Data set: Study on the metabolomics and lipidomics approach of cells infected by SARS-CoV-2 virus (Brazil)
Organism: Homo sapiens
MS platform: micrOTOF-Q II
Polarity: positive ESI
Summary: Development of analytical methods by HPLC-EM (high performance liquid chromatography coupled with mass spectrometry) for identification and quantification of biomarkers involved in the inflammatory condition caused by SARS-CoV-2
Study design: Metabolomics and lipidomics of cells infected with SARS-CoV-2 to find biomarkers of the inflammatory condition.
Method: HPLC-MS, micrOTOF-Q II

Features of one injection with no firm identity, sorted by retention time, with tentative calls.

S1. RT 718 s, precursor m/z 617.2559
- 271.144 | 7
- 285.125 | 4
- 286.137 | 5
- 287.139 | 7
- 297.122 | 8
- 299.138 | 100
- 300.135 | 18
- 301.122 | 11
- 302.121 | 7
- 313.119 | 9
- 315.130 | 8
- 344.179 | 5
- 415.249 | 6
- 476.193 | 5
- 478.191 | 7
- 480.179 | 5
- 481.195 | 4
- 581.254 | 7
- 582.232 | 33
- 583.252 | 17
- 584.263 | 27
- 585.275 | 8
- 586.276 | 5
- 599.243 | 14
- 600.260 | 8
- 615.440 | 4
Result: Ion formula probably C33H37N4O8+.
Fragment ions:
271.144 C16H19N2O2+
285.125 C21H17O+
286.137 C12H20N3O5+
287.139 C16H19N2O3+
297.122 C17H17N2O3+
299.138 C17H19N2O3+
301.122 C21H17O2+
344.179 C15H26N3O6+
476.193 C30H26N3O3+
478.191 C26H28N3O6+
480.179 C30H26NO5+
599.243 C33H35N4O7+

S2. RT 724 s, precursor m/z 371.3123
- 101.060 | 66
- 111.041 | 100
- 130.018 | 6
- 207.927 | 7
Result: Ion formula probably C22H43O4+. Much of the strong signal is not assigned to this ion.

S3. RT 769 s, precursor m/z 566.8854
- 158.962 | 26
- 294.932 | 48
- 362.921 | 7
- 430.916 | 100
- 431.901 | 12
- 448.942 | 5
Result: Reads as inorganic or metal-containing ion.

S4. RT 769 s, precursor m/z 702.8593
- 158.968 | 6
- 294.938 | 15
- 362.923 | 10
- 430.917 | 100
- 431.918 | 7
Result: Reads as salt cluster ion (C10H10O20Na11+).

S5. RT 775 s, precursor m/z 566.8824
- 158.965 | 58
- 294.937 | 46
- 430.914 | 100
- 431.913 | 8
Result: Reads as inorganic or metal-containing ion.

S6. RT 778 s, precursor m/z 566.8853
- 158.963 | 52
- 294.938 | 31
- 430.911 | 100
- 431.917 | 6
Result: Reads as inorganic or metal-containing ion.

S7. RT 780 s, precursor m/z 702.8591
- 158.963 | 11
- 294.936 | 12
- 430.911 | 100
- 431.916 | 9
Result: Reads as salt cluster ion (C10H10O20Na11+).

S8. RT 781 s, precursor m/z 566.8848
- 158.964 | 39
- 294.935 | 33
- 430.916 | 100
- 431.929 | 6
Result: Reads as inorganic or metal-containing ion.

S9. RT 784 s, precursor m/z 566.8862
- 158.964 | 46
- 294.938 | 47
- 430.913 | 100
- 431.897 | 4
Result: Reads as inorganic or metal-containing ion.

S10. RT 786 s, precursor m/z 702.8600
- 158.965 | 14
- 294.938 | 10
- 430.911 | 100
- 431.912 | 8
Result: Reads as salt cluster ion (C10H10O20Na11+).

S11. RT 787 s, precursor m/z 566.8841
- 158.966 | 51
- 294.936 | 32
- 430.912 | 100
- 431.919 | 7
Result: Reads as inorganic or metal-containing ion.

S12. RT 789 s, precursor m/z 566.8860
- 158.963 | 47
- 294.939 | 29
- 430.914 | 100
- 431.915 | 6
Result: Reads as inorganic or metal-containing ion.

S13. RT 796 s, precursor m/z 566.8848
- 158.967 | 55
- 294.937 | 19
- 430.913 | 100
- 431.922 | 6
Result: Reads as inorganic or metal-containing ion.

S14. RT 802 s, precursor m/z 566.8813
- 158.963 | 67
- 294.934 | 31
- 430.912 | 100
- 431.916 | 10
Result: Reads as inorganic or metal-containing ion.

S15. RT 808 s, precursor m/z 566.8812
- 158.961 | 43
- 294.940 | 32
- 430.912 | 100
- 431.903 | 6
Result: Reads as inorganic or metal-containing ion.

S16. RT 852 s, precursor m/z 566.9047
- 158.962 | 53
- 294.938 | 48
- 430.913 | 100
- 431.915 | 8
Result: Reads as inorganic or metal-containing ion.

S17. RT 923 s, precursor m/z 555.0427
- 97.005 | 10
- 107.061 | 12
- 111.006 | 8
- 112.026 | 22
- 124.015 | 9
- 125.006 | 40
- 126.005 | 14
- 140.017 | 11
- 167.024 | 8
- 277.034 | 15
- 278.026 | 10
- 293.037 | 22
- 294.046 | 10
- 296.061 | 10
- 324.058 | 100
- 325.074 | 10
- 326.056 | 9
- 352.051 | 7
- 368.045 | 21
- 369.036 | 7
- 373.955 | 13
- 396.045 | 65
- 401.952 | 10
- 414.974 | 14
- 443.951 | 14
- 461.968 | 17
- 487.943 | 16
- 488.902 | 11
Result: Ion C19H19N6O8S3+, likely [M+H]+ of C19H18N6O8S3; structure open. This scan alone may not settle the call.
Fragment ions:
111.006 C5H3O3+
125.006 C2H5O6+
126.005 C4H2N2O3+•
140.017 C6H6NOS+
373.955 C11H8N3O6S3+
396.045 C15H14N3O8S+
414.974 C11H7N6O8S2+
461.968 C12H10N6O8S3+•

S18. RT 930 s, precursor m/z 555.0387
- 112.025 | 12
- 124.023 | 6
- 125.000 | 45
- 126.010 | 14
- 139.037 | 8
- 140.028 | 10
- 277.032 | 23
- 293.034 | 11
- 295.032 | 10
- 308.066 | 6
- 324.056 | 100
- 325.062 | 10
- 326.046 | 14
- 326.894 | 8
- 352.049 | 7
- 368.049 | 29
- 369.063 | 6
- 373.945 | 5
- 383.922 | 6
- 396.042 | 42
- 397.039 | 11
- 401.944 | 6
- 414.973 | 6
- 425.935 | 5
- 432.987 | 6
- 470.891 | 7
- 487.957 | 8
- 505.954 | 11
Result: Ion formula probably C19H19N6O8S3+.
Fragment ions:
124.023 C2H6NO5+
139.037 C7H7O3+
140.028 C5H6N3S+
396.042 C14H14N5O5S2+
432.987 C16H9N4O7S2+

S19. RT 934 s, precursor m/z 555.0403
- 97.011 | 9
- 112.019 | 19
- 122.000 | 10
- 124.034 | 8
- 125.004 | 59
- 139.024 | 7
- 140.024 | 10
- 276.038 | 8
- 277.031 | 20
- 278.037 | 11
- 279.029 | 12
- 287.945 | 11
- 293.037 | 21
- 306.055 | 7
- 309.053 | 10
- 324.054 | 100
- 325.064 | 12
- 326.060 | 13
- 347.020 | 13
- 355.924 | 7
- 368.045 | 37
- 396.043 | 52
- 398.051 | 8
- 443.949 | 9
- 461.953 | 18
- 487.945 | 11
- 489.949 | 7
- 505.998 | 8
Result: Ion C19H19N6O8S3+, likely [M+H]+ of C19H18N6O8S3; structure open. This scan alone may not settle the call.
Fragment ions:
97.011 C5H5S+
125.004 C6H5OS+
396.043 C14H14N5O5S2+

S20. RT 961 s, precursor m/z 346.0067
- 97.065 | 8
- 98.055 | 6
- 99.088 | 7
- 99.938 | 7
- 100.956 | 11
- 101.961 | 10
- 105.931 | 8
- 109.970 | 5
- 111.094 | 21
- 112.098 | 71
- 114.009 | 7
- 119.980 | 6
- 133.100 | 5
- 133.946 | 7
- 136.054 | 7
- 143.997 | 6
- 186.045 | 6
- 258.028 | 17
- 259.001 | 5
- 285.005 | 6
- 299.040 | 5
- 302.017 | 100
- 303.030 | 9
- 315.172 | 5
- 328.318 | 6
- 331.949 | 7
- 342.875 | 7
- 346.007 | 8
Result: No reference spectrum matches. Formula: undetermined. Neutral losses: CO2 to 302.017. Low-mass fragments fit 97.065 C6H9O+.
